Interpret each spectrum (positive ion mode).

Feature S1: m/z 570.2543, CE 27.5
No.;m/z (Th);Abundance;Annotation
1;105.070;87;C8H9+
2;133.065;74;C9H9O+
3;151.075;73;C9H11O2+
4;161.060;114;C10H9O2+
5;167.070;145;C9H11O3+
6;177.091;1000;C11H13O2+
7;181.086;69;C10H13O3+
8;189.091;57;C12H13O2+
9;193.086;458;C11H13O3+
10;221.117;168;C13H17O3+
11;361.164;214;C20H25O6+
Interpretation: [M+NH4]+ of C27H36O12; a weak lead is COc1cc(C2Oc3c(OC)cc(CCCO)cc3C2COC2OC(CO)C(O)C(O)C2O)cc(OC)c1O or something close to it.
Ranked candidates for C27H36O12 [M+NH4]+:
0.25 COc1cc(C2Oc3c(OC)cc(CCCO)cc3C2COC2OC(CO)C(O)C(O)C2O)cc(OC)c1O
0.75 other

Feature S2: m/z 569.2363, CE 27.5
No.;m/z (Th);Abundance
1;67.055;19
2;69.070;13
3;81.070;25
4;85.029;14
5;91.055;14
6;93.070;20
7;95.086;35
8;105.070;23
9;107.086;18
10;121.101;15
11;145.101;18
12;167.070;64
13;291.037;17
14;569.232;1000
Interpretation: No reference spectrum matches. Formula: undetermined. By mass alone: 121.101 C9H13+, 107.086 C8H11+, 105.070 C8H9+, 95.086 C7H11+, 93.070 C7H9+, 91.055 C7H7+, 85.029 C4H5O2+, 81.070 C6H9+, 69.070 C5H9+, 67.055 C5H7+. Possible markers: 91.055 (benzyl or tropylium).

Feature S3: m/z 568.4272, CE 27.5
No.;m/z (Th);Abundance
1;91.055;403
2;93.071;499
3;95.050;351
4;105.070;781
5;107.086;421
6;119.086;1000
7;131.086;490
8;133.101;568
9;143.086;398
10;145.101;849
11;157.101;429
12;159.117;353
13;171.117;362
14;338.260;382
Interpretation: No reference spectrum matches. Formula: undetermined. By mass alone: 171.117 C13H15+, 159.117 C12H15+, 157.101 C12H13+, 145.101 C11H13+, 143.086 C11H11+, 133.101 C10H13+, 131.086 C10H11+, 119.086 C9H11+, 107.086 C8H11+, 105.070 C8H9+, 95.050 C6H7O+, 93.071 C7H9+, 91.055 C7H7+. Possible markers: 91.055 (benzyl or tropylium).

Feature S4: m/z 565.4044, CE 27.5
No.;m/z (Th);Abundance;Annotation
1;91.055;268;C7H7+
2;93.070;302;C7H9+
3;95.086;244;C7H11+
4;105.070;475;C8H9+
5;107.086;221;C8H11+
6;119.086;470;C9H11+
7;121.101;370;C9H13+
8;131.086;224;C10H11+
9;133.101;306;C10H13+
10;143.086;241;C11H11+
11;145.101;313;C11H13+
12;157.101;339;C12H13+
13;171.117;216;C13H15+
14;565.405;1000;precursor
Interpretation: [M+H]+ of C40H52O2; a weak lead is CC(C#CC1=C(C)CC(O)CC1(C)C)=CC=CC(C)=CC=CC=C(C)C=CC=C(C)C#CC1C(C)=CC(O)CC1(C)C or something close to it.
Ranked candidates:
0.05 violaxanthin, CC(C=CC=C(C)C=CC12OC1(C)CC(O)CC2(C)C)=CC=CC=C(C)C=CC=C(C)C=CC12OC1(C)CC(O)CC2(C)C as [M+H-2H2O]+
0.05 CC(C#CC1=C(C)CC(O)CC1(C)C)=CC=CC(C)=CC=CC=C(C)C=CC=C(C)C#CC1C(C)=CC(O)CC1(C)C as [M+H]+
0.90 other

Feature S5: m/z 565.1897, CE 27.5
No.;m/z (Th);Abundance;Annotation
1;85.029;39;C4H5O2+
2;127.076;30;C7H11O2+
3;137.060;144;C8H9O2+
4;145.029;41;C9H5O2+
5;151.039;50;C8H7O3+
6;167.071;32;C9H11O3+
7;177.054;59;C10H9O3+
8;181.050;147;C9H9O4+
9;203.052;98;C6H12NaO6+
10;206.055;79;C9H11NaO4+•
11;249.076;29;C13H13O5+
12;355.116;33;C18H20NaO6+
13;403.140;44;C21H23O8+
14;565.190;1000;precursor
Interpretation: Best ion formula, uncertain: C25H34NaO13+.

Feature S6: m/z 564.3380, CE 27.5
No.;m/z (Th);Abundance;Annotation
1;67.055;835;C5H7+
2;69.071;340;C5H9+
3;79.055;761;C6H7+
4;81.071;931;C6H9+
5;91.055;700;C7H7+
6;93.070;1000;C7H9+
7;95.086;451;C7H11+
8;105.070;639;C8H9+
9;107.086;527;C8H11+
10;119.086;472;C9H11+
11;133.102;469;C10H13+
12;259.206;460;C18H27O+
13;269.175;618;C15H25O4+
14;351.254;457;C21H35O4+
Interpretation: Likely formula C27H46O11 ([M+NH4]+, ion C27H50NO11+).

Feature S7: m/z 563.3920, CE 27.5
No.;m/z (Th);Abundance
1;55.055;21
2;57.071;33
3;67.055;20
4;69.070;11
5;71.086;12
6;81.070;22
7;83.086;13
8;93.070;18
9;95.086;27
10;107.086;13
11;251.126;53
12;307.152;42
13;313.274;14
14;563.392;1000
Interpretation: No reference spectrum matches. Formula: undetermined. By mass alone: 107.086 C8H11+, 93.070 C7H9+, 81.070 C6H9+, 69.070 C5H9+.

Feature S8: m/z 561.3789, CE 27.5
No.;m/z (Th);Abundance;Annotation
1;55.055;446;C4H7+
2;67.055;891;C5H7+
3;79.055;672;C6H7+
4;81.034;359;C5H5O+
5;81.071;759;C6H9+
6;91.055;750;C7H7+
7;93.070;575;C7H9+
8;95.086;465;C7H11+
9;105.070;624;C8H9+
10;107.086;435;C8H11+
11;119.086;599;C9H11+
12;131.086;534;C10H11+
13;543.368;1000;C33H51O6+ (H2O lost)
14;561.384;441;precursor
Interpretation: Likely formula C33H52O7 ([M+H]+, ion C33H53O7+).

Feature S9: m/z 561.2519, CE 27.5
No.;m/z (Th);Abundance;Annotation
1;69.034;9;C4H5O+
2;81.071;14;C6H9+
3;85.029;14;C4H5O2+
4;97.029;10;C5H5O2+
5;105.070;10;C8H9+
6;191.143;21;C13H19O+
7;203.075;13;
8;275.075;12;C9H16NaO8+
9;335.095;166;C11H20NaO10+
10;386.170;19;
11;386.672;11;
12;429.210;15;C19H34NaO9+
13;503.213;44;
14;561.253;1000;precursor
Interpretation: Likely formula C24H42O13 ([M+Na]+, ion C24H42NaO13+).

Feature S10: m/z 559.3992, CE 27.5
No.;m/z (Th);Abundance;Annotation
1;55.055;356;C4H7+
2;67.055;1000;C5H7+
3;79.055;980;C6H7+
4;81.071;864;C6H9+
5;91.055;746;C7H7+
6;93.070;957;C7H9+
7;95.086;562;C7H11+
8;105.070;533;C8H9+
9;107.086;389;C8H11+
10;147.117;459;C11H15+
11;171.117;333;C13H15+
12;281.175;584;C16H25O4+
13;335.258;648;C21H35O3+
14;541.390;810;C34H53O5+ (H2O lost)
Interpretation: Best ion formula, uncertain: C34H55O6+.

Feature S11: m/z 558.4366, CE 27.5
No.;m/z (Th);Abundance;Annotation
1;57.071;302;C4H9+
2;67.055;249;C5H7+
3;71.086;203;C5H11+
4;81.034;506;C5H5O+
5;81.071;313;C6H9+
6;83.086;243;C6H11+
7;85.029;188;C4H5O2+
8;91.055;171;C7H7+
9;95.086;240;C7H11+
10;193.123;370;C12H17O2+
11;211.133;640;C12H19O3+
12;285.170;367;C15H25O5+
13;313.274;696;C19H37O3+
14;523.399;1000;C31H55O6+ (H2O + NH3 lost)
Interpretation: Best ion formula, uncertain: C31H60NO7+.

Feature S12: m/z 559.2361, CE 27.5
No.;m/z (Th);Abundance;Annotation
1;55.055;24;C4H7+
2;69.034;9;C4H5O+
3;71.050;10;C4H7O+
4;73.029;9;C3H5O2+
5;81.071;8;C6H9+
6;83.050;46;C5H7O+
7;85.029;10;C4H5O2+
8;98.976;11;
9;99.045;20;C5H7O2+
10;265.141;10;C13H22NaO4+
11;275.075;15;C9H16NaO8+
12;335.095;97;C11H20NaO10+
13;427.195;62;C19H32NaO9+
14;559.236;1000;precursor
Interpretation: Likely formula C24H40O13 ([M+Na]+, ion C24H40NaO13+).

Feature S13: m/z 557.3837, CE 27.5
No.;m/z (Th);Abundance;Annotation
1;73.029;501;C3H5O2+
2;95.086;177;C7H11+
3;105.070;134;C8H9+
4;107.086;124;C8H11+
5;119.086;216;C9H11+
6;135.117;134;C10H15+
7;143.086;162;C11H11+
8;185.133;698;C14H17+
9;189.164;396;C14H21+
10;191.180;345;C14H23+
11;203.143;1000;C14H19O+
12;217.159;163;C15H21O+
13;407.330;121;
14;557.384;681;precursor
Interpretation: Likely formula C34H52O6 ([M+H]+, ion C34H53O6+).
Ranked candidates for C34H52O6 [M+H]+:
0.13 CC1(C)CCC2=C(C1)C1=CCC3C4(C)CCC(OC5OCC(O)C(O)C5O)C(C)(C)C4CCC3(C)C1(C)CC2=O (in silico)
0.87 other

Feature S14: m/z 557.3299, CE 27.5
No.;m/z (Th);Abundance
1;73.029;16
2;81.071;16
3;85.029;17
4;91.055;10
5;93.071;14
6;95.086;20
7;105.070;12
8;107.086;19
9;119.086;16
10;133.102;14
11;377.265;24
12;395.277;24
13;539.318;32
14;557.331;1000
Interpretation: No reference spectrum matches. Formula: undetermined. Mass differences fit C6H10O5 to 395.277. By mass alone: 133.102 C10H13+, 119.086 C9H11+, 107.086 C8H11+, 105.070 C8H9+, 95.086 C7H11+, 91.055 C7H7+. Possible markers: 91.055 (benzyl or tropylium).

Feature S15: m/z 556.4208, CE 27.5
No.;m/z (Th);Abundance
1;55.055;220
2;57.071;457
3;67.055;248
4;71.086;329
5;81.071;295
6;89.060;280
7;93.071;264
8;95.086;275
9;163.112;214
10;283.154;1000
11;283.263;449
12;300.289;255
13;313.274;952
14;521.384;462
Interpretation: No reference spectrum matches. Ranked ion formulas (unconfirmed): C31H58NO7+, score 0.49. Mass differences fit H2O + NH3 to 521.384. By mass alone: 163.112 C11H15O+, 95.086 C7H11+, 93.071 C7H9+.

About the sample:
Species named by the depositors: Ilex latifolia
MS platform: Q Exactive
Project: Reference metabolome of Ilex latifolia, several tissues, redundant spectra removed
